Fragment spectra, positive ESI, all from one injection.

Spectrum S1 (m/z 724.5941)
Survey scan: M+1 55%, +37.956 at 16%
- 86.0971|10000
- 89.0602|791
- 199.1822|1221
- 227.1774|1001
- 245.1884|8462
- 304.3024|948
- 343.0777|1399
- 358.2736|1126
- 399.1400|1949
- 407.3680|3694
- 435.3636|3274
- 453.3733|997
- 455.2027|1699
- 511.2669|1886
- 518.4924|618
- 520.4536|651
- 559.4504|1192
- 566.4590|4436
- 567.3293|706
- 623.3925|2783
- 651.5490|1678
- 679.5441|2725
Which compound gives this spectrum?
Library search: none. Formula: undetermined. By mass alone: 89.0602 C4H9O2+, 86.0971 C5H12N+. Retention 3.8 min. Energy setting: 35.

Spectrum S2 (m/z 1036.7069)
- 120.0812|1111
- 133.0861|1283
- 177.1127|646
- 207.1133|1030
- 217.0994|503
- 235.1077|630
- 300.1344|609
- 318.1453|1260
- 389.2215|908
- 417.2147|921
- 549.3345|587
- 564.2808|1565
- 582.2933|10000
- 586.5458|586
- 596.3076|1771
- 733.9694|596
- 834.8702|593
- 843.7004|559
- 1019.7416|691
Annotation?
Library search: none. Formula: undetermined. By mass alone: 120.0812 C8H10N+. The spectrum may be mixed. Retention 3.8 min. Energy setting: 35.

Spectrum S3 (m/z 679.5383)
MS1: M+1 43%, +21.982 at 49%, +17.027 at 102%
- 86.0965|10000 [C5H12N+]
- 95.0856|856 [C7H11+]
- 168.8389|716
- 199.1808|1550 [C11H23N2O+]
- 227.1762|819 [C12H23N2O2+]
- 245.1865|4597 [C12H25N2O3+]
- 266.7345|722
- 304.3011|1205 [C21H38N+]
- 407.3651|2529 [C25H47N2O2+]
- 435.3597|2944 [C26H47N2O3+]
- 488.4269|698 [C35H54N+]
- 506.9845|738
- 559.4513|809
- 566.4549|1531
Which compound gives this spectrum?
Ion C38H71N4O6+, likely [M+H]+ of C38H70N4O6; structure open. Retention 3.8 min. Energy setting: 35.
Structure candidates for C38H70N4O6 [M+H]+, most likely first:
- CCCCCCCCCCCC1CC(=O)NC(CC(C)C)C(=O)NC(CC(C)C)C(=O)NC(CC(C)C)C(=O)NC(CC(C)C)C(=O)O1 (in silico), p=0.12
- CCCCCCCCCCCC1CC(=O)NC(CC(C)C)C(=O)NC(CC(C)C)C(=O)NC(CC(C)C)C(=O)NC(C(C)CC)C(=O)O1 (in silico), p=0.05
- none of these, p=0.83

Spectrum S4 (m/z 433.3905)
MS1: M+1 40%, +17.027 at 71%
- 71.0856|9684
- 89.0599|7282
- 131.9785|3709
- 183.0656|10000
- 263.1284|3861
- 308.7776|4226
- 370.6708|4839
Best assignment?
Ion formula probably C25H53O5+. This scan alone may not settle the call. Retention 3.8 min. Energy setting: 35.

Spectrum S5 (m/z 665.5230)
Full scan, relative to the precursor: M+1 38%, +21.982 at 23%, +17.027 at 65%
- 86.0966|10000 [C5H12N+]
- 89.0599|678
- 118.0864|948 [C5H12NO2+]
- 133.0862|592
- 155.1181|502 [C8H15N2O+]
- 185.1652|1560 [C10H21N2O+]
- 213.1602|2163 [C11H21N2O2+]
- 217.1552|8340 [C10H21N2O3+]
- 292.3008|696 [C20H38N+]
- 308.2957|698 [C20H38NO+]
- 330.2399|615 [C16H32N3O4+]
- 336.2907|1272 [C21H38NO2+]
- 399.2614|578 [C19H35N4O5+]
- 421.3806|5522 [C26H49N2O2+]
- 449.3755|7070 [C27H49N2O3+]
- 466.4023|1157
- 467.3859|1711 [C27H51N2O4+]
- 520.4489|1006 [C31H58N3O3+]
- 548.4435|601 [C32H58N3O4+]
- 566.4542|2435 [C32H60N3O5+ loss of C5H9NO]
- 637.5273|1189 [C36H69N4O5+ loss of CO]
- 665.5236|603 [C37H69N4O6+ (precursor)]
What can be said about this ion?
Ion formula probably C37H69N4O6+. Retention 3.9 min. Energy setting: 35.

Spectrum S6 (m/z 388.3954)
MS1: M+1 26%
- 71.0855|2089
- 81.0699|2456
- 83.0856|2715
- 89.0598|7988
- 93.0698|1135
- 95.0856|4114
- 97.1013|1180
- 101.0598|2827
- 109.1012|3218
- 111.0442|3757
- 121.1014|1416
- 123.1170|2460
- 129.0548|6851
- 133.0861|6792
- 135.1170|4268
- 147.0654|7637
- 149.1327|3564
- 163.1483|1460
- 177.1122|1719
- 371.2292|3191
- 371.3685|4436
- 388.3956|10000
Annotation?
Ion formula probably C27H50N+. This scan alone may not settle the call. Retention 3.9 min. Energy setting: 35.

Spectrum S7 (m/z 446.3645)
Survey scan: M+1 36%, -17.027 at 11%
- 136.0760|865 [C8H10NO+]
- 176.1074|295 [C11H14NO+]
- 178.0868|330 [C10H12NO2+]
- 202.1232|184 [C13H16NO+]
- 400.3587|4209 [C27H46NO+ loss of CH2O2]
- 410.3452|249
- 428.3536|3423 [C28H46NO2+ loss of H2O]
- 446.3641|10000 [C28H48NO3+ (precursor)]
Which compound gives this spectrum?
The ion is C28H48NO3+. This scan alone may not settle the call. Retention 3.9 min. Energy setting: 35.

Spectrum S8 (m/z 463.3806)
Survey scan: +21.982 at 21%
- 83.0855|1951 [C6H11+]
- 87.0438|1637 [C4H7O2+]
- 89.0598|2693
- 127.9817|1455
- 133.0856|1617
- 139.0754|4033 [C8H11O2+]
- 151.0760|1707 [C9H11O2+]
- 177.1131|1483
- 290.9930|1434
- 336.3273|3577
- 382.3688|3411
- 445.3680|10000 [C29H49O3+ loss of H2O]
- 463.3797|9580 [C29H51O4+ (precursor)]
Best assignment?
Ion formula probably C29H51O4+. This scan alone may not settle the call. Retention 3.9 min. Energy setting: 35.
Structure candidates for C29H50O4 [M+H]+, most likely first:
- Alpha-Tocospiro A, CC(=O)C1(O)C(C)=C(C)C(=O)C12CCC(C)(CCCC(C)CCCC(C)CCCC(C)C)O2, p=0.11
- none of these, p=0.89

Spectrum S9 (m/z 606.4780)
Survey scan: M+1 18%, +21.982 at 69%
- 81.0700|706 [C6H9+]
- 95.0855|1028 [C7H11+]
- 109.1013|933 [C8H13+]
- 124.0065|3069 [C2H6NO3S+]
- 133.0864|413
- 252.2686|1199 [C17H34N+]
- 320.2263|573 [C16H34NO3S+]
- 334.2418|10000 [C17H36NO3S+]
- 338.2359|558 [C16H36NO4S+]
- 352.2529|9634 [C17H38NO4S+]
- 570.4562|2378 [C33H64NO4S+ loss of 2 H2O]
- 588.4670|5864 [C33H66NO5S+ loss of H2O]
- 606.4758|1281 [C33H68NO6S+ (precursor)]
What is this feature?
Ion formula probably C33H68NO6S+. Retention 3.9 min. Energy setting: 35.

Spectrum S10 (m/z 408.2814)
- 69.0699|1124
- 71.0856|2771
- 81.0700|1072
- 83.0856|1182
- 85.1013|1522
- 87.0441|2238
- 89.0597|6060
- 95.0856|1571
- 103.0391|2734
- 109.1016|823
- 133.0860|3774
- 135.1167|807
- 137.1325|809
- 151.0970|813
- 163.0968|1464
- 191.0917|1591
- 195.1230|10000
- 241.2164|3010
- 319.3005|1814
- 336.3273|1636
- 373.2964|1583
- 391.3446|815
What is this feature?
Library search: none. Formula: undetermined. By mass alone: 163.0968 C7H15O4+, 151.0970 C6H15O4+, 137.1325 C10H17+, 135.1167 C10H15+, 109.1016 C8H13+, 103.0391 C4H7O3+, 95.0856 C7H11+, 89.0597 C4H9O2+, 87.0441 C4H7O2+, 85.1013 C6H13+, 83.0856 C6H11+, 81.0700 C6H9+, 71.0856 C5H11+, 69.0699 C5H9+. The spectrum may be mixed. Retention 3.9 min. Energy setting: 35.

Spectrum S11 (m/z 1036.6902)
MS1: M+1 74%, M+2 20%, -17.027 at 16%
- 120.0809|2202 [C8H10N+]
- 133.0860|2098
- 136.0760|3208 [C8H10NO+]
- 159.0919|7788 [C10H11N2+]
- 283.1450|2510 [C17H19N2O2+]
- 311.1398|1622 [C18H19N2O3+]
- 433.3598|4275 [C30H45N2+]
- 451.3698|6025 [C30H47N2O+]
- 469.3807|3657 [C30H49N2O2+]
- 479.3650|6592 [C31H47N2O2+]
- 497.3755|4744 [C31H49N2O3+]
- 513.2733|3967
- 582.2933|1913 [C29H44NO11+]
- 596.4227|1236 [C27H58N5O9+]
- 642.4283|6255 [C28H60N5O11+]
- 660.4377|4138 [C28H62N5O12+]
- 703.4782|1196
- 789.4965|2026 [C37H69N6O12+]
- 807.5062|3130 [C37H71N6O13+]
- 920.5918|2837
- 963.6332|7329
- 991.6270|10000
Best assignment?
Ion formula probably C53H94N7O13+. Likely class: Peptidomimetics. This scan alone may not settle the call. Retention 3.9 min. Energy setting: 35.

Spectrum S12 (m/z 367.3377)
- 81.0699|5645 [C6H9+]
- 95.0856|3462 [C7H11+]
- 105.0700|4055 [C8H9+]
- 107.0856|3372 [C8H11+]
- 131.0862|2783 [C10H11+]
- 133.1014|3364
- 138.8560|2452
- 145.1011|7734 [C11H13+]
- 147.1171|2549 [C11H15+]
- 159.1173|5581 [C12H15+]
- 321.2107|3782
- 367.3371|10000 [C27H43+ (precursor)]
What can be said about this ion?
Ion formula probably C27H43+. The spectrum may be mixed. Retention 3.9 min. Energy setting: 35.

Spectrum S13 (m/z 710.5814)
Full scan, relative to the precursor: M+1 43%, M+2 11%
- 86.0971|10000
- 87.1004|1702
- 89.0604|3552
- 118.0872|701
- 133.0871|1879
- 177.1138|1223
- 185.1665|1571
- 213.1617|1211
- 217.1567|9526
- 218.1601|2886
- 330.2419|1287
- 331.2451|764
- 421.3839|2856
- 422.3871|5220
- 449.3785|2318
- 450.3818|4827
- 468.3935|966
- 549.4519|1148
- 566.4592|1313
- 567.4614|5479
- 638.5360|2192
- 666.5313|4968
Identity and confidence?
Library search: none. Formula: undetermined. By mass alone: 89.0604 C4H9O2+, 86.0971 C5H12N+. Retention 3.9 min. Energy setting: 35.

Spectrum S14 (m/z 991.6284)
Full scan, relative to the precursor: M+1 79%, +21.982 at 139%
- 120.0809|2666 [C8H10N+]
- 130.0652|2192 [C9H8N+]
- 136.0759|5117 [C8H10NO+]
- 159.0919|8955 [C10H11N2+]
- 283.1447|3352 [C17H19N2O2+]
- 311.1396|3345 [C18H19N2O3+]
- 424.2250|1855
- 433.3588|5986 [C30H45N2+]
- 451.3697|8208 [C30H47N2O+]
- 469.3802|5430 [C30H49N2O2+]
- 479.3646|10000 [C31H47N2O2+]
- 497.3753|6660 [C31H49N2O3+]
- 513.2722|3130 [C27H37N4O6+]
- 540.4171|1937
- 596.4219|1958 [C39H54N3O2+]
- 642.4280|8486 [C40H56N3O4+]
- 660.4385|6001 [C40H58N3O5+]
- 789.4957|3367 [C49H65N4O5+]
- 807.5068|4319 [C49H67N4O6+]
- 920.5903|2693 [C55H78N5O7+ loss of C3H5NO]
- 963.6331|8555 [C57H83N6O7+ loss of CO]
- 991.6283|4548 [C58H83N6O8+ (precursor)]
What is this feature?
Ion formula probably C58H83N6O8+. Retention 3.9 min. Energy setting: 35.

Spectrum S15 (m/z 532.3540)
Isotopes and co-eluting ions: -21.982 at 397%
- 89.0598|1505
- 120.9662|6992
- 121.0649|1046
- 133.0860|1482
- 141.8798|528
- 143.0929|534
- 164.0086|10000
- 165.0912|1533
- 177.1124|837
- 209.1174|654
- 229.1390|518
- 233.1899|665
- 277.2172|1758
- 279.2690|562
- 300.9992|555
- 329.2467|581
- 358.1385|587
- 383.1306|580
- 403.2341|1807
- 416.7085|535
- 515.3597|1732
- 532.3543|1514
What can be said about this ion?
The ion is C29H52NNaO4P+. Another ion of the same compound would help confirm this. Retention 3.9 min. Energy setting: 35.

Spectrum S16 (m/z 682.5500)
- 86.0965|10000 [C5H12N+]
- 87.0442|811 [C4H7O2+]
- 89.0598|3535
- 118.0864|768 [C5H12NO2+]
- 133.0861|1588
- 171.1495|635 [C9H19N2O+]
- 177.1125|754
- 185.1653|1581 [C10H21N2O+]
- 213.1603|1544 [C11H21N2O2+]
- 217.1551|9170 [C10H21N2O3+]
- 292.3003|712 [C20H38N+]
- 330.2397|1570 [C16H32N3O4+]
- 336.2905|1069 [C21H38NO2+]
- 399.2624|617
- 421.3802|6016 [C26H49N2O2+]
- 449.3753|5493 [C27H49N2O3+]
- 466.4011|722 [C27H52N3O3+]
- 467.3856|1427 [C27H51N2O4+]
- 548.4427|859 [C32H58N3O4+]
- 566.4537|4651 [C32H60N3O5+]
- 637.5280|1401 [C36H69N4O5+ loss of CH3NO]
- 665.5224|2344 [C37H69N4O6+ loss of NH3]
What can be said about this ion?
Ion C37H72N5O6+, likely [M+NH4]+ of C37H68N4O6; structure open. The spectrum may be mixed. Retention 3.9 min. Energy setting: 35.

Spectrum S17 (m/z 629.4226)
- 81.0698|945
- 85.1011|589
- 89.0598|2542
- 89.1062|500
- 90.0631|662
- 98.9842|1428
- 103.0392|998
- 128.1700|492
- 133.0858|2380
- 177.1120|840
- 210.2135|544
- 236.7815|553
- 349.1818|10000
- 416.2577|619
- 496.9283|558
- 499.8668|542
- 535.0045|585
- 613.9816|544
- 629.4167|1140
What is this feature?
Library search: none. Formula: undetermined. By mass alone: 103.0392 C4H7O3+, 89.0598 C4H9O2+, 85.1011 C6H13+, 81.0698 C6H9+. The spectrum may be mixed. Retention 3.9 min. Energy setting: 35.

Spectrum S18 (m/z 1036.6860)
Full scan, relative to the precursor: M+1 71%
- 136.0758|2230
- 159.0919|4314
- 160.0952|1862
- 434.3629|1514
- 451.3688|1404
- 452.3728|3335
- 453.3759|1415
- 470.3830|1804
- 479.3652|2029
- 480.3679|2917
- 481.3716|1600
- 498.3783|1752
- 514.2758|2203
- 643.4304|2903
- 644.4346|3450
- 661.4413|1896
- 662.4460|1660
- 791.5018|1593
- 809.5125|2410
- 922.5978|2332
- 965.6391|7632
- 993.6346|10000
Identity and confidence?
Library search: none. Formula: undetermined. By mass alone: 159.0919 C10H11N2+, 136.0758 C8H10NO+. Retention 3.9 min. Energy setting: 35.

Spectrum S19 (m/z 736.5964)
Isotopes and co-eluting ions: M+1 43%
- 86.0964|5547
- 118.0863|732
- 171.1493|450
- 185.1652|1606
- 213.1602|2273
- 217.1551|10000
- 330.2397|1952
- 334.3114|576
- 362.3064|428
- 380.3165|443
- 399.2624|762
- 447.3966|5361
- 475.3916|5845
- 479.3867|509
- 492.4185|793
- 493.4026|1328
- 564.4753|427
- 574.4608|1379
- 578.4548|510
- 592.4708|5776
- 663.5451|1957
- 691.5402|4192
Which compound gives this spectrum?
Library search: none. Formula: undetermined. By mass alone: 118.0863 C5H12NO2+, 86.0964 C5H12N+. Retention 3.9 min. Energy setting: 35.

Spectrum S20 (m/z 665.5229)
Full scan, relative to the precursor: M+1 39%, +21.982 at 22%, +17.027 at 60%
- 86.0965|10000 [C5H12N+]
- 87.0441|1873 [C4H7O2+]
- 87.0894|1290
- 87.0999|1429
- 89.0598|6309
- 105.0398|1237
- 113.0191|1196
- 124.1268|1420
- 217.1552|5327 [C10H21N2O3+]
- 250.7722|1404
- 334.2022|1180 [C19H28NO4+]
- 411.8067|1312
- 422.3838|4412
- 450.3788|6270 [C24H52NO6+]
- 471.1889|1256
- 595.7142|1802
- 595.7681|1541
Annotation?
Ion formula probably C37H69N4O6+. This scan alone may not settle the call. Retention 4.0 min. Energy setting: 35.

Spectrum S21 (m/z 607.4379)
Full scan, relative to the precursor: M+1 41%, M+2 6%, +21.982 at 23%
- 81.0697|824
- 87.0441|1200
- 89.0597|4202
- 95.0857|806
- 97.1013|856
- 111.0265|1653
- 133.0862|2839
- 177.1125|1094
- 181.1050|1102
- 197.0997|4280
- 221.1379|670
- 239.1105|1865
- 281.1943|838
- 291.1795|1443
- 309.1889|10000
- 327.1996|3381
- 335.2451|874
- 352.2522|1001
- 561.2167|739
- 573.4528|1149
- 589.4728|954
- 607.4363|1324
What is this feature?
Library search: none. Formula: undetermined. By mass alone: 97.1013 C7H13+, 95.0857 C7H11+, 89.0597 C4H9O2+, 87.0441 C4H7O2+, 81.0697 C6H9+. Retention 4.0 min. Energy setting: 35.

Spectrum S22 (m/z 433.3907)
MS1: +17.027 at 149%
- 71.0855|10000 [C5H11+]
- 73.0035|7105
- 89.0597|9758
- 123.0392|6835
- 133.0859|7069
- 233.8461|8194
What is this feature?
Ion formula probably C25H53O5+. This scan alone may not settle the call. Retention 4.0 min. Energy setting: 35.
Structure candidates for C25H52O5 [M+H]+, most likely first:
- 2-[2-[2-(2-heptadecoxyethoxy)ethoxy]ethoxy]ethanol, CCCCCCCCCCCCCCCCCOCCOCCOCCOCCO, p=0.11
- 1-[2-[2-[2-(2-pentoxyethoxy)ethoxy]ethoxy]ethoxy]dodecane, CCCCCCCCCCCCOCCOCCOCCOCCOCCCCC, p=0.04
- none of these, p=0.85

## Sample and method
Species: Homo sapiens
Mass spectrometer: Obitrap ID-X Tribrid
Study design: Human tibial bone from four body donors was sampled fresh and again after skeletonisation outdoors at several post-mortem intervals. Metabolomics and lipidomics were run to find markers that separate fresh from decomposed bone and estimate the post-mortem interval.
This injection: decomposition stage: Skeletonised; material: tibial bone; time: 219 days post-mortem; method: reversed-phase C18, positive ESI, lipidomics; clinical group: deceased body donor
Study: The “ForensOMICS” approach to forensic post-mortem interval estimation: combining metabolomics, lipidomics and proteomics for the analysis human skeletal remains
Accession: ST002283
